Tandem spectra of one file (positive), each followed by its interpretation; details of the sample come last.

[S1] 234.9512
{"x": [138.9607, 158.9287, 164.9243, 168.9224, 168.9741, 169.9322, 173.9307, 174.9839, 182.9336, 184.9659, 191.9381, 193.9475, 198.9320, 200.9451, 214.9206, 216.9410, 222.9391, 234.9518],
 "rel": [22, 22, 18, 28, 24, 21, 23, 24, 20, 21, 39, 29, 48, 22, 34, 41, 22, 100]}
Mass differences fit H2O to 216.9410, 2 H2O to 198.9320. Retention time: 771 s.

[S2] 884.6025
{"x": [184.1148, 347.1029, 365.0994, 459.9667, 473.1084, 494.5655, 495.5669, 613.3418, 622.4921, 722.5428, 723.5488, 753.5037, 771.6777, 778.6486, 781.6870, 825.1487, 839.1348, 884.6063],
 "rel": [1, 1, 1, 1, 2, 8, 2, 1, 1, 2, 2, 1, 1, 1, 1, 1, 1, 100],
 "assignment": ["", "", "", "", "", "C34H72N+", "", "", "C33H68NO9+", "C38H76NO11+", "", "", "", "", "", "", "", "precursor"]}
Likely the lipid Hex2Cer 34:1;O2 (C46H87NO13, [M+Na]+). A better scan would help confirm this. Estimated probability 0.73. Retention time: 687 s.

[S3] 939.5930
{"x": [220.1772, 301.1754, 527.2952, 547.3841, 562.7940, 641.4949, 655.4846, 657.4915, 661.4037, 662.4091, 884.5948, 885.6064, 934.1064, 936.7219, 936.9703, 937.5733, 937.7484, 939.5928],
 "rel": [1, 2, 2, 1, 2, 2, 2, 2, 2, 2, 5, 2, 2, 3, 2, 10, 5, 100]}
Tentative composition C56H84NaO10+. A better scan would help confirm this. Retention time: 690 s.

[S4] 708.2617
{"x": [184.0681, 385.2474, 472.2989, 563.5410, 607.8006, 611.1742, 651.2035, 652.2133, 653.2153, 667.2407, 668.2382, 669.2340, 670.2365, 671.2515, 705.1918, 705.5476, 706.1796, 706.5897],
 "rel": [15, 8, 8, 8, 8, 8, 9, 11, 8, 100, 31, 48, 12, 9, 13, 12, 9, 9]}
Unknown. Retention time: 740 s.

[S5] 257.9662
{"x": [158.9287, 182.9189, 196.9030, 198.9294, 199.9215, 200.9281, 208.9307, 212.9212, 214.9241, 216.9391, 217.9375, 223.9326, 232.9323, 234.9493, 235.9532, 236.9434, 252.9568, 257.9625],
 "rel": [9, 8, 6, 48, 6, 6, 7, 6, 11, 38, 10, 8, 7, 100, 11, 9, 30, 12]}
Reads as inorganic or metal-containing ion. Estimated probability 0.80. Retention time: 799 s.

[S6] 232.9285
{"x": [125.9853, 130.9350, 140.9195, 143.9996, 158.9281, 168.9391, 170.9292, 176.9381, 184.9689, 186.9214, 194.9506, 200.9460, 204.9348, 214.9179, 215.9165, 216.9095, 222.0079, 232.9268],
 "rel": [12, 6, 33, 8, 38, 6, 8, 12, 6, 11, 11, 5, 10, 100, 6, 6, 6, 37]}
Reads as inorganic or metal-containing ion. A better scan would help confirm this. Estimated probability 0.78. Retention time: 762 s.

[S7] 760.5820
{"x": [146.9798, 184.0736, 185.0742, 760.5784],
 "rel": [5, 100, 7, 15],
 "assignment": ["", "C5H15NO4P+", "", "precursor"]}
Ion C42H83NO8P+, likely [M+H]+ of C42H82NO8P; structure open. Class: Glycerophospholipids. Estimated probability 0.93. Retention time: 685 s.

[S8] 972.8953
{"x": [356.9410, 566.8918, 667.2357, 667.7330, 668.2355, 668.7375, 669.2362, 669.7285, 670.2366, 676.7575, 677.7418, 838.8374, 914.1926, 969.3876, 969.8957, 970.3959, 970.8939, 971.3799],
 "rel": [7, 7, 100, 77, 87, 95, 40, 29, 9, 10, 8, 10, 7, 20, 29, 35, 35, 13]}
Tentative composition C62H118NO6+. Much of the strong signal is not assigned to this ion. Retention time: 757 s.

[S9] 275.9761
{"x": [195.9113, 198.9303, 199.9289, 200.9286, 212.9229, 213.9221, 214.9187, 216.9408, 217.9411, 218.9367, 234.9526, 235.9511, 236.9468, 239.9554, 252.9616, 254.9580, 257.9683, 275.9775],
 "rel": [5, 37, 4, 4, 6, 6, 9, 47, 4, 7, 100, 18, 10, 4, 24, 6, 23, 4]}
Reads as inorganic or metal-containing ion. Estimated probability 0.80. Retention time: 775 s.

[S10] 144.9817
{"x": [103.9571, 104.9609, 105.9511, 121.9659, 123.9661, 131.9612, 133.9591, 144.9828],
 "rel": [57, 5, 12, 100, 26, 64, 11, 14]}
Reads as inorganic or metal-containing ion. Estimated probability 0.80. Retention time: 695 s.

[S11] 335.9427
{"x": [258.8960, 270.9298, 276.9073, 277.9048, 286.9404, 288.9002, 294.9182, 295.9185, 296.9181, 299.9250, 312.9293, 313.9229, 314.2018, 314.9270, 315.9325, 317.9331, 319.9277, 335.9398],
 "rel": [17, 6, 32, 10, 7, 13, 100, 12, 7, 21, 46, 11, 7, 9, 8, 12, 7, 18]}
Reads as inorganic or metal-containing ion. Estimated probability 0.80. Retention time: 779 s.

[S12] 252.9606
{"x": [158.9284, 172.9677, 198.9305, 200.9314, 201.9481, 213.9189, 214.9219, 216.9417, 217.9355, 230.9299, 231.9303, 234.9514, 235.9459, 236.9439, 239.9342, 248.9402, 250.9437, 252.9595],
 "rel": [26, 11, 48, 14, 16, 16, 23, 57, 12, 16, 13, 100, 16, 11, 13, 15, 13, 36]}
Mass differences fit H2O to 234.9514, 2 H2O to 216.9417, 3 H2O to 198.9305. Retention time: 783 s.

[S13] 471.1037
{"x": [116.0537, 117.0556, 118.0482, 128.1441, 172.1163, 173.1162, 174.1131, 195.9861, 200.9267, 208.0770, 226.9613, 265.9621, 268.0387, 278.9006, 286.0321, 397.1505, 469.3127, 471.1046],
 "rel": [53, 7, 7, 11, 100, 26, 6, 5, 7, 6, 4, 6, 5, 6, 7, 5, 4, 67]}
Probably not a sample metabolite as such: aluminium adduct ion, AlC17H25O12Na+. Estimated probability 0.61. Retention time: 727 s.

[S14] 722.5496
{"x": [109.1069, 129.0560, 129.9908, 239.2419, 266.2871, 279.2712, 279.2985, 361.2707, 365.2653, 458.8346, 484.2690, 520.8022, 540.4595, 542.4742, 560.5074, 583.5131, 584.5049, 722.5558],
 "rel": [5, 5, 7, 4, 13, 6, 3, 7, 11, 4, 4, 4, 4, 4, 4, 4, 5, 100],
 "assignment": ["", "C6H9O3+", "", "", "C18H36N+", "C19H35O+", "", "", "", "", "", "", "", "", "", "", "", "precursor"]}
Tentatively the lipid HexCer 34:1;O2 (C40H77NO8, [M+Na]+). Another ion of the same compound would help confirm this. Estimated probability 0.64. Retention time: 724 s.

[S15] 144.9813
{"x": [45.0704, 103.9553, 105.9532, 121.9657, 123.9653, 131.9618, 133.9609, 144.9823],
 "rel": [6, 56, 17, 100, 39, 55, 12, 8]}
Reads as inorganic or metal-containing ion. Estimated probability 0.80. Retention time: 740 s.

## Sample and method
Instrument: maXis
Method: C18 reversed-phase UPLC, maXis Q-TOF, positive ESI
Time: day 14 (visit 2)
Clinical group: chronic periodontitis
Title: Periodontitis
Keywords: periodontitis
Accession: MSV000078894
